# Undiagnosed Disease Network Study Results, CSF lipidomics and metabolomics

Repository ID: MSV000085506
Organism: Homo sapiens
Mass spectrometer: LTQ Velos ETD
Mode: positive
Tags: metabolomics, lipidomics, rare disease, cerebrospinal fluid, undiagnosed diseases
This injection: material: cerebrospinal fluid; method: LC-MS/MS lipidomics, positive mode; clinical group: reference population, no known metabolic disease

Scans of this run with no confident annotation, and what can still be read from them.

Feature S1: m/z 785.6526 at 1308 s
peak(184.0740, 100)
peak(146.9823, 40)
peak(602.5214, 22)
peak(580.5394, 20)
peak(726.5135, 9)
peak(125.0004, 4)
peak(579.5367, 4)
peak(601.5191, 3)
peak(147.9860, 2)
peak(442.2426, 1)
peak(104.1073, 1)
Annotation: Likely the lipid SM 40:2;O2 (C45H89N2O6P, [M+H]+). A better scan would help confirm this.

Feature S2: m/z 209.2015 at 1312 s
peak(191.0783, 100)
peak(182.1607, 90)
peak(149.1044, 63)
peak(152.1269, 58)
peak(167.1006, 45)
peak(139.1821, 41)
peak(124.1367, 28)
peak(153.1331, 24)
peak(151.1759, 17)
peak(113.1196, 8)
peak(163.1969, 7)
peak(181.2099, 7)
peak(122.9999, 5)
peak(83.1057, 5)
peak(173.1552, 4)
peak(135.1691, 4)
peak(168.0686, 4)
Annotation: Ion formula C13H25N2+; adduct and structure open. A better scan would help confirm this.

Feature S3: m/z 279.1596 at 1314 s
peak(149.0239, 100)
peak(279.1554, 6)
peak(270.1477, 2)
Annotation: Likely formula C16H22O4 ([M+H]+, ion C16H23O4+). A better scan would help confirm this.
Ranked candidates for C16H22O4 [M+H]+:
  Dibutyl phthalate, CCCCOC(=O)c1ccccc1C(=O)OCCCC (31%)
  Octyl hydrogen phthalate, CCCCCCCCOC(=O)c1ccccc1C(=O)O (6%)
  Diisobutyl phthalate, CC(C)COC(=O)c1ccccc1C(=O)OCC(C)C (6%)
  not listed (57%)

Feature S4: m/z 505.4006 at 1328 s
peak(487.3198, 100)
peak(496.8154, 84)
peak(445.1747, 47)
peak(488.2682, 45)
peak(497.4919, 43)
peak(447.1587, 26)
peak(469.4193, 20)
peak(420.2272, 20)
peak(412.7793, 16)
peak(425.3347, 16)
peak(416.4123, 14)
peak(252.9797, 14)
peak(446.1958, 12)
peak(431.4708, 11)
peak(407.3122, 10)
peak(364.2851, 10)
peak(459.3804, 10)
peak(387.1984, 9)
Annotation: Best ion formula, uncertain: C30H53N2O4+. A better scan would help confirm this.

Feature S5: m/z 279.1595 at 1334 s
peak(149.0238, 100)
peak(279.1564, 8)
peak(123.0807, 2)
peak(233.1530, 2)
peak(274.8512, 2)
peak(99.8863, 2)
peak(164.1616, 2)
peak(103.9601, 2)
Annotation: [M+H]+ of C16H22O4; a weak lead is Dibutyl phthalate, CCCCOC(=O)c1ccccc1C(=O)OCCCC or something close to it. Class: Benzene and substituted derivatives.
Ranked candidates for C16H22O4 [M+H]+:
  Dibutyl phthalate, CCCCOC(=O)c1ccccc1C(=O)OCCCC (52%)
  Diisobutyl phthalate, CC(C)COC(=O)c1ccccc1C(=O)OCC(C)C (5%)
  Octyl hydrogen phthalate, CCCCCCCCOC(=O)c1ccccc1C(=O)O (4%)
  not listed (39%)

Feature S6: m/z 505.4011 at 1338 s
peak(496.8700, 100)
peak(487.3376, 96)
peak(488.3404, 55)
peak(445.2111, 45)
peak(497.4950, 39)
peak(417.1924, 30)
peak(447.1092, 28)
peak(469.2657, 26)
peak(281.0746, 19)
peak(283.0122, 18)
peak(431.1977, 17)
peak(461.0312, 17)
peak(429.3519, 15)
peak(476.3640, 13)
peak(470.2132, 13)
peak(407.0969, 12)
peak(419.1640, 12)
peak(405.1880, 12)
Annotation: Best ion formula, uncertain: C30H53N2O4+. A better scan would help confirm this.

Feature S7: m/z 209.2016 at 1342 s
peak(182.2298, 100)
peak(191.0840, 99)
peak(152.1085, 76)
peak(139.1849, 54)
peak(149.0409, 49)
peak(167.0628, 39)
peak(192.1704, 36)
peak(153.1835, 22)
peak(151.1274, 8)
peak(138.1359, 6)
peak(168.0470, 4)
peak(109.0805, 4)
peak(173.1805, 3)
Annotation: Ion formula C13H25N2+; adduct and structure open. A better scan would help confirm this.

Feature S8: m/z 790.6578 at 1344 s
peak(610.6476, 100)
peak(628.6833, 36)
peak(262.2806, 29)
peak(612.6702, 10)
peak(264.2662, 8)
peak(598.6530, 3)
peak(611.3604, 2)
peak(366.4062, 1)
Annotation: Ion formula C48H88NO7+; adduct and structure open. A better scan would help confirm this.

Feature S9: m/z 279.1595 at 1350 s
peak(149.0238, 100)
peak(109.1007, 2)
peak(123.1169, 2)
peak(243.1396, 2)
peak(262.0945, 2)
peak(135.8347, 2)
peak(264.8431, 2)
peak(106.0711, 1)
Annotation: [M+H]+ of C16H22O4; a weak lead is Dibutyl phthalate, CCCCOC(=O)c1ccccc1C(=O)OCCCC or something close to it.
Ranked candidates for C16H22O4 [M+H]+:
  Dibutyl phthalate, CCCCOC(=O)c1ccccc1C(=O)OCCCC (52%)
  Diisobutyl phthalate, CC(C)COC(=O)c1ccccc1C(=O)OCC(C)C (7%)
  MEHP, CCCCC(CC)COC(=O)c1ccccc1C(=O)O (5%)
  not listed (36%)

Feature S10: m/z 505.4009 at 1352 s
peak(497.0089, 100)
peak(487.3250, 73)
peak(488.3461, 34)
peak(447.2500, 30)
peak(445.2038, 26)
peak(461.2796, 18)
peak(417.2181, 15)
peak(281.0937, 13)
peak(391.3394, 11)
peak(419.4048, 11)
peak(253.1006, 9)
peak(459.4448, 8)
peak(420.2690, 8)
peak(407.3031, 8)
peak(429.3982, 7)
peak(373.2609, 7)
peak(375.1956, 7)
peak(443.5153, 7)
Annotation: Best ion formula, uncertain: C30H53N2O4+. A better scan would help confirm this.

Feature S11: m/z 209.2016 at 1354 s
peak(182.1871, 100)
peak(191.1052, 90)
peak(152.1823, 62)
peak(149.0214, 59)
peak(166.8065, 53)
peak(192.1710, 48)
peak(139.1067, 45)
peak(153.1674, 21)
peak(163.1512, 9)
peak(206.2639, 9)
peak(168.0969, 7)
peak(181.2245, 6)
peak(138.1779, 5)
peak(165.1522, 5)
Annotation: Ion formula C13H25N2+; adduct and structure open. A better scan would help confirm this.

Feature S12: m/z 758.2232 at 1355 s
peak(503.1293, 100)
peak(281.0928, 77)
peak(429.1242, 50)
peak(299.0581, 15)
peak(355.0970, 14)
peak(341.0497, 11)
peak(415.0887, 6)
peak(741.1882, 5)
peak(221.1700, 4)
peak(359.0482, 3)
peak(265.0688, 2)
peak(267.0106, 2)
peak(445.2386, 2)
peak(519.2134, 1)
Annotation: Reads as siloxane background ion. A better scan would help confirm this.

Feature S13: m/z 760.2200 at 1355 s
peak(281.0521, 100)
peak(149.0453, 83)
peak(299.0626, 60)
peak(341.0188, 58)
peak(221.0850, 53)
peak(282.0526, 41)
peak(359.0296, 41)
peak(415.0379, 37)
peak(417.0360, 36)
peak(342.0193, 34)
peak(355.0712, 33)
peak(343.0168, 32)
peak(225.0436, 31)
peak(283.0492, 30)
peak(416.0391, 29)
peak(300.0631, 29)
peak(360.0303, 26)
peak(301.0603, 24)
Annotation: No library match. No formula scored well. By mass alone: 149.0453 C5H9O5+.

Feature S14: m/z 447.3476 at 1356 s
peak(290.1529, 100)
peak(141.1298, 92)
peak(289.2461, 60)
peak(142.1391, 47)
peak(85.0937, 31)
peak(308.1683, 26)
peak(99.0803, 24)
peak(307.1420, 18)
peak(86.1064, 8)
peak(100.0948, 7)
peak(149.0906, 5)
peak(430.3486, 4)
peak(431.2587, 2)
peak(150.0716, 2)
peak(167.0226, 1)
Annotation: Best ion formula, uncertain: C28H47O4+. Much of the strong signal is not assigned to this ion.

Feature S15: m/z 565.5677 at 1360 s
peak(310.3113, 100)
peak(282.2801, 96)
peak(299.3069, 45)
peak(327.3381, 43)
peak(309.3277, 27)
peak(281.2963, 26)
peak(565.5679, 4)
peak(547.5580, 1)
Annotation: Likely N-[2-(hexadecanoylamino)ethyl]octadecanamide, CCCCCCCCCCCCCCCCCC(=O)NCCNC(=O)CCCCCCCCCCCCCCC or a close isomer (C36H72N2O2, [M+H]+). Class: Fatty Acyls.
Ranked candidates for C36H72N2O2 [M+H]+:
  N-[2-(hexadecanoylamino)ethyl]octadecanamide, CCCCCCCCCCCCCCCCCC(=O)NCCNC(=O)CCCCCCCCCCCCCCC (73%)
  not listed (27%)
